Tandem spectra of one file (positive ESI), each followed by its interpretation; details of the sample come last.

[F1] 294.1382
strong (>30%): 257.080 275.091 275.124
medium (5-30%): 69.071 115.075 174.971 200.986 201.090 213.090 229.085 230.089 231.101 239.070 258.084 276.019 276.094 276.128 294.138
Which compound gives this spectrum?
Composition C14H22NaO5+; not identified further. What was isolated is the M+1 isotope of that ion. RT 2.9 min.

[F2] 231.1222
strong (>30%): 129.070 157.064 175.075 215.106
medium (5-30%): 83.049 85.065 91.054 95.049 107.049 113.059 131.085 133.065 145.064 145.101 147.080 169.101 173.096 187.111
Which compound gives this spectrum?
Ion formula probably C11H19O5+. RT 3.1 min.

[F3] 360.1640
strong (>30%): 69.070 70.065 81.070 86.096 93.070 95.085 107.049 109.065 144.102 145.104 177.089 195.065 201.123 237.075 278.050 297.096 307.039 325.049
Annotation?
Ion formula probably C16H26NO8+. This ion alone may not settle the call. RT 3.0 min.
Peaks: 69.070 C5H9+; 70.065 C4H8N+; 81.070 C6H9+; 86.096 C5H12N+; 93.070 C7H9+; 95.085 C7H11+; 107.049 C7H7O+; 109.065 C7H9O+; 144.102 C7H14NO2+; 195.065 C10H11O4+ loss of C6H15NO4; 297.096 C14H17O7+ loss of C2H9NO

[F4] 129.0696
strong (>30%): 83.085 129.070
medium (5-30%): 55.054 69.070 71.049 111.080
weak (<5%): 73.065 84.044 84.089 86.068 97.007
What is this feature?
Composition C10H9+; not identified further. RT 2.8 min.

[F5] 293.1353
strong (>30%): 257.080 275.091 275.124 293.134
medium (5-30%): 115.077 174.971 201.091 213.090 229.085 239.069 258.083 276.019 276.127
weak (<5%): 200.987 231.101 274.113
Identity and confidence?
C14H22NaO5+; most likely C14H22O5 as [M+Na]+. No structure assigned. RT 2.9 min.

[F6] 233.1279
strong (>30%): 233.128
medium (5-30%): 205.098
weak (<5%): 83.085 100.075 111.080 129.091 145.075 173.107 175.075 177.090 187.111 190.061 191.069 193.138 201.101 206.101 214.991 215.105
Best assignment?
Ion formula probably C13H17N2O2+. This ion alone may not settle the call. RT 2.4 min.

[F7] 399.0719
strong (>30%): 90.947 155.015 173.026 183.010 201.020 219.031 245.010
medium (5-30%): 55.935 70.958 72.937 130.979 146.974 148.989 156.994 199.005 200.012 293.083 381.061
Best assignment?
Probably not a sample metabolite as such: iron adduct ion, FeC16H23O8+. RT 2.6 min.

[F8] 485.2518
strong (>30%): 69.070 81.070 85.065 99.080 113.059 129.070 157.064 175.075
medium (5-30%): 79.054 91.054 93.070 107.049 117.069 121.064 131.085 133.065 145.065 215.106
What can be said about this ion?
Ion formula probably C28H37O7+. RT 3.0 min.
Peaks: 69.070 C5H9+; 79.054 C6H7+; 81.070 C6H9+; 85.065 C5H9O+; 91.054 C7H7+; 93.070 C7H9+; 99.080 C6H11O+; 107.049 C7H7O+; 113.059 C6H9O2+; 117.069 C9H9+; 121.064 C8H9O+; 129.070 C10H9+; 131.085 C10H11+; 133.065 C9H9O+; 145.065 C10H9O+; 157.064 C11H9O+; 175.075 C11H11O2+; 215.106 C14H15O2+

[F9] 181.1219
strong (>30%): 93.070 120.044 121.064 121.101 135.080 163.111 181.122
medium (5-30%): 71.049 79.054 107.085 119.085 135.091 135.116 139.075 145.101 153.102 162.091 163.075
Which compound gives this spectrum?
C11H17O2+; most likely C11H16O2 as [M+H]+. No structure assigned. RT 2.7 min.
Peaks: 71.049 C4H7O+ loss of C7H10O; 79.054 C6H7+ loss of C5H10O2; 93.070 C7H9+ loss of C4H8O2; 107.085 C8H11+ loss of C3H6O2; 119.085 C9H11+ loss of C2H6O2; 121.064 C8H9O+ loss of C3H8O; 135.080 C9H11O+ loss of C2H6O; 135.116 C10H15+ loss of CH2O2; 139.075 C8H11O2+ loss of C3H6; 145.101 C11H13+ loss of 2 H2O; 163.111 C11H15O+ loss of H2O; 181.122 precursor

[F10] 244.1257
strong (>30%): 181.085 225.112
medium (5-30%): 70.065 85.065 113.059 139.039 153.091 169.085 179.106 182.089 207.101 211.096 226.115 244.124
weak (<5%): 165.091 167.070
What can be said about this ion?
Low-mass fragments fit 85.065 C5H9O+, 70.065 C4H8N+. RT 3.0 min.

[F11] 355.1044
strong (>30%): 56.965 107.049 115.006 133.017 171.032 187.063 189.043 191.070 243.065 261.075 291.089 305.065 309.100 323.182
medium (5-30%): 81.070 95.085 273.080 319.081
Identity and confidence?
Mass differences fit CH2O2 to 309.100, CH2O2 + H2O to 291.089. Low-mass fragments fit 107.049 C7H7O+, 95.085 C7H11+, 81.070 C6H9+. RT 2.9 min.

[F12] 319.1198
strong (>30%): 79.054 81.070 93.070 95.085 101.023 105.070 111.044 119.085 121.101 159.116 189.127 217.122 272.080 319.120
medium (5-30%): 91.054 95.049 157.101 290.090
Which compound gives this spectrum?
Low-mass fragments fit 159.116 C12H15+, 157.101 C12H13+, 119.085 C9H11+, 111.044 C6H7O2+, 105.070 C8H9+, 101.023 C4H5O3+, 95.085 C7H11+, 95.049 C6H7O+, 93.070 C7H9+, 91.054 C7H7+, 81.070 C6H9+, 79.054 C6H7+. Possible markers: 91.054 (benzyl or tropylium). RT 2.8 min.

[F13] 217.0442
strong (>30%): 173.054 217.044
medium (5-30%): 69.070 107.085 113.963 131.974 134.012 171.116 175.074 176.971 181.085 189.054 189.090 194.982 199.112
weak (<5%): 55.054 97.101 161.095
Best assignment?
Mass differences fit CO2 to 173.054. RT 2.6 min.

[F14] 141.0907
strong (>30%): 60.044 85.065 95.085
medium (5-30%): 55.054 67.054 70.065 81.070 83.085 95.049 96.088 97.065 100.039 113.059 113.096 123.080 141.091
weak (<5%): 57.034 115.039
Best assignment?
C8H13O2+; most likely C8H12O2 as [M+H]+. No structure assigned. RT 2.9 min.
Peaks: 55.054 C4H7+ loss of C4H6O2; 57.034 C3H5O+ loss of C5H8O; 67.054 C5H7+ loss of C3H6O2; 81.070 C6H9+ loss of C2H4O2; 83.085 C6H11+ loss of C2H2O2; 85.065 C5H9O+ loss of C3H4O; 95.049 C6H7O+ loss of C2H6O; 95.085 C7H11+ loss of CH2O2; 97.065 C6H9O+ loss of C2H4O; 113.059 C6H9O2+ loss of C2H4; 113.096 C7H13O+ loss of CO; 123.080 C8H11O+ loss of H2O; 141.091 precursor

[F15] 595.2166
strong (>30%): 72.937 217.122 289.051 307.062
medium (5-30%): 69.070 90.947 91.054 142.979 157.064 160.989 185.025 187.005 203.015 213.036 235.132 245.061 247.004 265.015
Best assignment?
Low-mass fragments fit 91.054 C7H7+, 69.070 C5H9+. Possible markers: 91.054 (benzyl or tropylium). RT 3.0 min.

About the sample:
Organism: Alternaria
Instrument: Q Exactive
Extract: ethyl acetate
Material: fungal culture extract
Time: 3 weeks
Method: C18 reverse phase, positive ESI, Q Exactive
Data set: Chemical and Genetic Fungal Diversity
MassIVE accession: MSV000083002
